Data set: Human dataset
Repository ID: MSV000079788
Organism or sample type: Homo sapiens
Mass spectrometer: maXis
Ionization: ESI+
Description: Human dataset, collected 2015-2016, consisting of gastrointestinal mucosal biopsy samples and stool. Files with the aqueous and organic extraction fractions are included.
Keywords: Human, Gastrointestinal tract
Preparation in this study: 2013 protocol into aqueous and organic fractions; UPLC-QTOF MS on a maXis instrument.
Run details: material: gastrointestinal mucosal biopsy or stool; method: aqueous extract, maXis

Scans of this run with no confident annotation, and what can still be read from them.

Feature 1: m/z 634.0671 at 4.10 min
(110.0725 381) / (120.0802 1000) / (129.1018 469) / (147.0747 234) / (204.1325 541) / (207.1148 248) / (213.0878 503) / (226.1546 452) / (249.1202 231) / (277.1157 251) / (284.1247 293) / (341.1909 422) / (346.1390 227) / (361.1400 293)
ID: By mass alone: 147.0747 C5H11N2O3+.

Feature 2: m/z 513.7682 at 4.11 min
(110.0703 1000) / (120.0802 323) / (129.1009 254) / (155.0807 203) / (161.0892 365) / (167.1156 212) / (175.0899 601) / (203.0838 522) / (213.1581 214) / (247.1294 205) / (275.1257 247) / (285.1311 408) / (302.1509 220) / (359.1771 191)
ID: Not annotated.

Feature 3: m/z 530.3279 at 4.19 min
(110.0696 177) "C5H8N3+" / (120.0787 175) / (129.1020 206) / (143.1193 204) / (175.1181 196) "C6H15N4O2+" / (183.1482 240) "C10H19N2O+" / (209.1044 220) / (216.0927 182) / (229.1568 186) / (271.1761 356) "C12H23N4O3+" / (395.2057 193) / (399.2293 203) / (417.2455 635) / (530.3267 1000) "precursor"
ID: C23H44N7O7+; most likely C23H43N7O7 as [M+H]+. No structure assigned. This scan alone may not settle the call.

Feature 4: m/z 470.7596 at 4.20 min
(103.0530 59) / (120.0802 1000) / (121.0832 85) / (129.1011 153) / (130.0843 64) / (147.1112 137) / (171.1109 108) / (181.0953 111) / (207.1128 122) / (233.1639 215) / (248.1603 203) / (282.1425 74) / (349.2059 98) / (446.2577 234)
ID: By mass alone: 147.1112 C6H15N2O2+.

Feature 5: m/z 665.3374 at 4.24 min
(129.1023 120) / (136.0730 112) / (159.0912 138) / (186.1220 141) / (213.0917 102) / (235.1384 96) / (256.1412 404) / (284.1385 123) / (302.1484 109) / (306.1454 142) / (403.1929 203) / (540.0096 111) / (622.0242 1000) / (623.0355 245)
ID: No confident match or formula.

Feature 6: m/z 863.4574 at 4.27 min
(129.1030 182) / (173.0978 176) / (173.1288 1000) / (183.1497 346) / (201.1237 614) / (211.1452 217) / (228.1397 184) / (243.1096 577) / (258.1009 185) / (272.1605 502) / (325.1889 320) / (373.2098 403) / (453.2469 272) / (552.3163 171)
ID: Unassigned.

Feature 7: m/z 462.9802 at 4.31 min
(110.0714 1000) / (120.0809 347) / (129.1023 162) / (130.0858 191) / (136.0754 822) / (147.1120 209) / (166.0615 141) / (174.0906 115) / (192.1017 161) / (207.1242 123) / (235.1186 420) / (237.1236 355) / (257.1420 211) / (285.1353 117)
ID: Not annotated.

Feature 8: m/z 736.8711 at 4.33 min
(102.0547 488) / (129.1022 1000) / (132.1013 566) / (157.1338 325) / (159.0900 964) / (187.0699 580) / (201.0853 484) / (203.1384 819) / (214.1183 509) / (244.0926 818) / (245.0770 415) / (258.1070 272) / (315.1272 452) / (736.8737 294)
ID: By mass alone: 102.0547 C4H8NO2+.
